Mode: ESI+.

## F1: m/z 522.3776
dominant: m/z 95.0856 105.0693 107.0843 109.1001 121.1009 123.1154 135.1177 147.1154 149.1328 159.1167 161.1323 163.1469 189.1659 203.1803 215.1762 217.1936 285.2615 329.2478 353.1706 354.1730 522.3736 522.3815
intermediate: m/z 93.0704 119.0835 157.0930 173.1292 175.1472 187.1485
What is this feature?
Ion formula probably C30H52NO6+. Retention time: 9.6 min.

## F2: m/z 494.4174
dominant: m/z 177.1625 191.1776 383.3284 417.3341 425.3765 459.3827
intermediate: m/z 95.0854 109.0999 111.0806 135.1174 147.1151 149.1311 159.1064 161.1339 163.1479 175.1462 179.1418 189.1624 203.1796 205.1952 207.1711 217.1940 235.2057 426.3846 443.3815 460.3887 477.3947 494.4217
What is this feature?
Ion formula probably C30H56NO4+. Retention time: 9.8 min.
Ranked candidates for C30H52O4 [M+NH4]+: Protopanaxatriol, CC(C)=CCCC(C)(O)C1CCC2(C)C1C(O)CC1C3(C)CCC(O)C(C)(C)C3C(O)CC12C 0.22; something else 0.78
Peaks: 95.0854 C7H11+; 109.0999 C8H13+; 111.0806 C7H11O+; 163.1479 C12H19+; 177.1625 C13H21+; 179.1418 C12H19O+; 189.1624 C14H21+; 191.1776 C14H23+; 203.1796 C15H23+; 205.1952 C15H25+; 217.1940 C16H25+; 235.2057 C16H27O+; 383.3284 C27H43O+; 417.3341 C27H45O3+; 459.3827 C30H51O3+; 494.4217 C30H56NO4+ (precursor)

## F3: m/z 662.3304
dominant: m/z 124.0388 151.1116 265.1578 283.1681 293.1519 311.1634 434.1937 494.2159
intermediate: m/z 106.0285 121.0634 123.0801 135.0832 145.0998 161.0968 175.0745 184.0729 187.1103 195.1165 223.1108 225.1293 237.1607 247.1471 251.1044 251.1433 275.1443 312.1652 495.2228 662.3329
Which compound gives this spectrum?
Low-mass fragments fit 151.1116 C10H15O+, 145.0998 C11H13+, 123.0801 C8H11O+. No formula scored well. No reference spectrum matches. Retention time: 9.8 min.

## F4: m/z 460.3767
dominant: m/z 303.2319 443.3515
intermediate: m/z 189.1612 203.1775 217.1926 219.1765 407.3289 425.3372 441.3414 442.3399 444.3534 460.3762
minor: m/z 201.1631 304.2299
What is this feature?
Ion C29H50NO3+, likely [M+NH4]+ of C29H46O3; structure open. Retention time: 9.6 min.
Peaks: 201.1631 C15H21+; 203.1775 C15H23+; 303.2319 C20H31O2+; 407.3289 C29H43O+; 425.3372 C29H45O2+; 443.3515 C29H47O3+; 460.3762 C29H50NO3+ (precursor)

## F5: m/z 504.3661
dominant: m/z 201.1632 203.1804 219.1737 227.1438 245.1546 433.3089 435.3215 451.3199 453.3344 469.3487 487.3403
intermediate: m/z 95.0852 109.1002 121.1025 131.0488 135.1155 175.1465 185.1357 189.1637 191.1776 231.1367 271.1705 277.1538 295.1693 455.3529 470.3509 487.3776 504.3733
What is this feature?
Ion formula probably C30H50NO5+. Retention time: 9.7 min.

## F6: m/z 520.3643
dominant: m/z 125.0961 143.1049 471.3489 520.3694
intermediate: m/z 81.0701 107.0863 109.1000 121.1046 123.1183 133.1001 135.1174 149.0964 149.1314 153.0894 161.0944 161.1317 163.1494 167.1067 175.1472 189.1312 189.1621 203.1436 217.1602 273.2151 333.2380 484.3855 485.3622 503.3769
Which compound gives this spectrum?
Precursor loses HCl to 484.3855. Low-mass fragments fit 167.1067 C10H15O2+, 125.0961 C8H13O+, 109.1000 C8H13+, 81.0701 C6H9+. No formula scored well. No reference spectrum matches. Retention time: 9.8 min.

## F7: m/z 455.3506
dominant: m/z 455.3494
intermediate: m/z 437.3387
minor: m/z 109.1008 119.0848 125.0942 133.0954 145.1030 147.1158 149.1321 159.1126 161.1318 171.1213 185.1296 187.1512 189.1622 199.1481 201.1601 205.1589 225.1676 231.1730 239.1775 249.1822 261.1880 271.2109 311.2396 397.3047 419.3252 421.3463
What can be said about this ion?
The ion is C30H47O3+. Retention time: 9.5 min.

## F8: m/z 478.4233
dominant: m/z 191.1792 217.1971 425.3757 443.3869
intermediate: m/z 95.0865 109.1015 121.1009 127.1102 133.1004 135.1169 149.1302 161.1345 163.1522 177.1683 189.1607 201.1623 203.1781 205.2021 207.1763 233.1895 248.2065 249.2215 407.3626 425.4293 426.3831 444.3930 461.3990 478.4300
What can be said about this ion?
Tentatively Cabraleadiol, CC(C)(O)C1CCC(C)(C2CCC3(C)C2CCC2C4(C)CCC(O)C(C)(C)C4CCC23C)O1 or a related isomer (C30H52O3, [M+NH4]+). Retention time: 9.6 min.
Ranked candidates for C30H52O3 [M+NH4]+: Cabraleadiol, CC(C)(O)C1CCC(C)(C2CCC3(C)C2CCC2C4(C)CCC(O)C(C)(C)C4CCC23C)O1 0.18; C=C(CCC(O)C(C)(C)O)C1CCC2(C)C1CCC1C3(C)CCC(O)C(C)(C)C3CCC12C 0.04; Protopanaxadiol, CC(C)=CCCC(C)(O)C1CCC2(C)C1C(O)CC1C3(C)CCC(O)C(C)(C)C3CCC12C 0.03; something else 0.75
Peaks: 109.1015 C8H13+; 127.1102 C8H15O+; 135.1169 C10H15+; 191.1792 C14H23+; 201.1623 C15H21+; 203.1781 C15H23+; 233.1895 C16H25O+; 249.2215 C17H29O+; 425.3757 C30H49O+; 426.3831 C30H50O+•; 443.3869 C30H51O2+; 461.3990 C30H53O3+

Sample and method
Organism or sample type: Euphorbia myrsinites
Instrument: Maxis II q-TOF
Preparation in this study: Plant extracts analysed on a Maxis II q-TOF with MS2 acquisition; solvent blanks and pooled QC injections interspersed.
Study: Various plant parts
